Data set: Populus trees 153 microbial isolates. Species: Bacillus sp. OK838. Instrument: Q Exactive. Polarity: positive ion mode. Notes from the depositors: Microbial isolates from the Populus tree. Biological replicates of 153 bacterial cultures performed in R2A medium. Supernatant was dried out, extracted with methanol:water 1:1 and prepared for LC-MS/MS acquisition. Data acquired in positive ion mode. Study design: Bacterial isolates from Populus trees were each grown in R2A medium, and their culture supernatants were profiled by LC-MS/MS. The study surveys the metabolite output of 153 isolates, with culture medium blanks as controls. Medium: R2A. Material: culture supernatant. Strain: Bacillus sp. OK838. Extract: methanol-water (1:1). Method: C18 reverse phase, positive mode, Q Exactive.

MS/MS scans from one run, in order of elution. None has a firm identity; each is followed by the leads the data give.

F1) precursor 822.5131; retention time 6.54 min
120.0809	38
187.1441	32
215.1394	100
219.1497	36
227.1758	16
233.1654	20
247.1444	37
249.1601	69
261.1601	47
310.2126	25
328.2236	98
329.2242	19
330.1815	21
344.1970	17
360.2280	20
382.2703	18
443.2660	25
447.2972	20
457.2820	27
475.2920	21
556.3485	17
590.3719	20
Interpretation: C44H68N7O8+; most likely C44H67N7O8 as [M+H]+. No structure assigned. Class: Carboxylic acids and derivatives. (p = 0.82).
Fragment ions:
m/z 120.0809 C8H10N+
m/z 187.1441 C9H19N2O2+
m/z 215.1394 C10H19N2O3+
m/z 219.1497 C13H19N2O+
m/z 227.1758 C12H23N2O2+
m/z 233.1654 C14H21N2O+
m/z 247.1444 C14H19N2O2+
m/z 249.1601 C14H21N2O2+
m/z 261.1601 C15H21N2O2+
m/z 310.2126 C16H28N3O3+
m/z 330.1815 C18H24N3O3+
m/z 344.1970 C19H26N3O3+
m/z 360.2280 C20H30N3O3+
m/z 457.2820 C25H37N4O4+
m/z 475.2920 C25H39N4O5+
m/z 556.3485 C30H46N5O5+

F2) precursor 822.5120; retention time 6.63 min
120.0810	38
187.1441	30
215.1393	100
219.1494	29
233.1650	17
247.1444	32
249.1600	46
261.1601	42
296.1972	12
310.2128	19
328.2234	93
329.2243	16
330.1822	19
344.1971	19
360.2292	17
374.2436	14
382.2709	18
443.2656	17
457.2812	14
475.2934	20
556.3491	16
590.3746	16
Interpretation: C44H68N7O8+; most likely C44H67N7O8 as [M+H]+. No structure assigned. Class: Carboxylic acids and derivatives. (p = 0.82).
Fragment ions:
m/z 120.0810 C8H10N+
m/z 187.1441 C9H19N2O2+
m/z 215.1393 C10H19N2O3+
m/z 219.1494 C13H19N2O+
m/z 233.1650 C14H21N2O+
m/z 247.1444 C14H19N2O2+
m/z 249.1600 C14H21N2O2+
m/z 261.1601 C15H21N2O2+
m/z 296.1972 C15H26N3O3+
m/z 310.2128 C16H28N3O3+
m/z 330.1822 C18H24N3O3+
m/z 344.1971 C19H26N3O3+
m/z 360.2292 C20H30N3O3+
m/z 374.2436 C21H32N3O3+
m/z 556.3491 C30H46N5O5+

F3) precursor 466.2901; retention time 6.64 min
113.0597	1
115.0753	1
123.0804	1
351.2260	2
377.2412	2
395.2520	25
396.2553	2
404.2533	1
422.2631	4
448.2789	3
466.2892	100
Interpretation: C22H41N3NaO6+; most likely C22H41N3O6 as [M+Na]+. No structure assigned. Class: Carboxylic acids and derivatives. Another ion of the same compound would help confirm this. (p = 0.86).
Fragment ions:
m/z 113.0597 C6H9O2+
m/z 123.0804 C8H11O+
m/z 351.2260 C17H32N2NaO4+
m/z 377.2412 C19H34N2NaO4+
m/z 395.2520 C19H36N2NaO5+
m/z 422.2631 C20H37N3NaO5+
m/z 448.2789 C22H39N3NaO5+
m/z 466.2892 C22H41N3NaO6+ precursor

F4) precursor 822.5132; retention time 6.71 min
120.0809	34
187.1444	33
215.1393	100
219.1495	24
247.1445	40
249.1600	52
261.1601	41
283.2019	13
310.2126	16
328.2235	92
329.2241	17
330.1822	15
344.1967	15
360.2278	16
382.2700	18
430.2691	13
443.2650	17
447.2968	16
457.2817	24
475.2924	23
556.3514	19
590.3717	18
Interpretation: C44H68N7O8+; most likely C44H67N7O8 as [M+H]+. No structure assigned. Class: Carboxylic acids and derivatives. (p = 0.82).
Fragment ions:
m/z 120.0809 C8H10N+
m/z 187.1444 C9H19N2O2+
m/z 215.1393 C10H19N2O3+
m/z 219.1495 C13H19N2O+
m/z 247.1445 C14H19N2O2+
m/z 249.1600 C14H21N2O2+
m/z 261.1601 C15H21N2O2+
m/z 283.2019 C15H27N2O3+
m/z 310.2126 C16H28N3O3+
m/z 330.1822 C18H24N3O3+
m/z 344.1967 C19H26N3O3+
m/z 360.2278 C20H30N3O3+
m/z 382.2700 C20H36N3O4+
m/z 475.2924 C25H39N4O5+
m/z 590.3717 C34H48N5O4+

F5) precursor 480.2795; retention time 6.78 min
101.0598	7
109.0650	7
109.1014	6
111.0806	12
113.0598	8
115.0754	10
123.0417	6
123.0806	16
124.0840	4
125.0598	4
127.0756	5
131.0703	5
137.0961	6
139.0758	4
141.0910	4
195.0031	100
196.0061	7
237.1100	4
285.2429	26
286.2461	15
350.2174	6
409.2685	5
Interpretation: By mass alone: 137.0961 C9H13O+, 127.0756 C7H11O2+, 123.0806 C8H11O+, 115.0754 C6H11O2+, 113.0598 C6H9O2+, 111.0806 C7H11O+, 109.1014 C8H13+, 109.0650 C7H9O+, 101.0598 C5H9O2+.

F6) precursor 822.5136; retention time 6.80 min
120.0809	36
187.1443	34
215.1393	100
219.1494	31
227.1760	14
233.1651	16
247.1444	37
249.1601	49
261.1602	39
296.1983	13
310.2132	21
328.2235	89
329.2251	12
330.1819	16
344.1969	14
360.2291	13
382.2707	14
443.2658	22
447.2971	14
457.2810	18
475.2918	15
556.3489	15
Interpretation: C44H68N7O8+; most likely C44H67N7O8 as [M+H]+. No structure assigned. Class: Carboxylic acids and derivatives. (p = 0.82).
Fragment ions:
m/z 120.0809 C8H10N+
m/z 187.1443 C9H19N2O2+
m/z 215.1393 C10H19N2O3+
m/z 219.1494 C13H19N2O+
m/z 227.1760 C12H23N2O2+
m/z 233.1651 C14H21N2O+
m/z 247.1444 C14H19N2O2+
m/z 249.1601 C14H21N2O2+
m/z 261.1602 C15H21N2O2+
m/z 310.2132 C16H28N3O3+
m/z 330.1819 C18H24N3O3+
m/z 344.1969 C19H26N3O3+
m/z 360.2291 C20H30N3O3+
m/z 475.2918 C25H39N4O5+
m/z 556.3489 C30H46N5O5+

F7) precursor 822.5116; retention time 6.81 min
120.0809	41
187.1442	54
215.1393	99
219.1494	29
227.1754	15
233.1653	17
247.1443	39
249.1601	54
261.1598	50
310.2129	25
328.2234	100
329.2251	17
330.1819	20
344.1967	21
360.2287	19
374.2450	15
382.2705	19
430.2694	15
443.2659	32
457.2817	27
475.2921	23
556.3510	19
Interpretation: C44H68N7O8+; most likely C44H67N7O8 as [M+H]+. No structure assigned. Class: Carboxylic acids and derivatives. (p = 0.82).
Fragment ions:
m/z 120.0809 C8H10N+
m/z 187.1442 C9H19N2O2+
m/z 215.1393 C10H19N2O3+
m/z 219.1494 C13H19N2O+
m/z 227.1754 C12H23N2O2+
m/z 233.1653 C14H21N2O+
m/z 247.1443 C14H19N2O2+
m/z 249.1601 C14H21N2O2+
m/z 261.1598 C15H21N2O2+
m/z 310.2129 C16H28N3O3+
m/z 330.1819 C18H24N3O3+
m/z 344.1967 C19H26N3O3+
m/z 360.2287 C20H30N3O3+
m/z 374.2450 C21H32N3O3+
m/z 430.2694 C24H36N3O4+
m/z 475.2921 C25H39N4O5+
m/z 556.3510 C30H46N5O5+

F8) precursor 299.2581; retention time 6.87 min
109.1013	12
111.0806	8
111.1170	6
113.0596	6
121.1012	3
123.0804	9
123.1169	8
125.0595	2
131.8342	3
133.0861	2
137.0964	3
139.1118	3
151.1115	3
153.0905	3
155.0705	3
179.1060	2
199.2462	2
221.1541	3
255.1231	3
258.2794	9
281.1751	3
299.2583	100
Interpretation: C18H35O3+; most likely C18H34O3 as [M+H]+. No structure assigned. (p = 0.76).
Fragment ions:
m/z 109.1013 C8H13+
m/z 111.0806 C7H11O+
m/z 111.1170 C8H15+
m/z 113.0596 C6H9O2+
m/z 121.1012 C9H13+
m/z 123.0804 C8H11O+
m/z 123.1169 C9H15+
m/z 125.0595 C7H9O2+
m/z 137.0964 C9H13O+
m/z 139.1118 C9H15O+
m/z 151.1115 C10H15O+
m/z 153.0905 C9H13O2+
m/z 299.2583 C18H35O3+ precursor
